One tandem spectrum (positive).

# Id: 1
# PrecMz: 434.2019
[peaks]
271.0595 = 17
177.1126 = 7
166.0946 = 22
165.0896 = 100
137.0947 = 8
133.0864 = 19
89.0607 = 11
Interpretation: Composition C19H32NO10+; not identified further. This scan alone may not settle the call. Retention time: 3.5 min.

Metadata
Source given for the study: food metagenome
MS platform: maXis
Run details: extract: ethanol-water (9:1); setting: liquid; material: beverage; method: C18 reverse phase UHPLC, ESI positive, Bruker maXis impact HD; food category: beverage_nonalcoholic
Project: GFOP - Food - Beverage - Data set 1
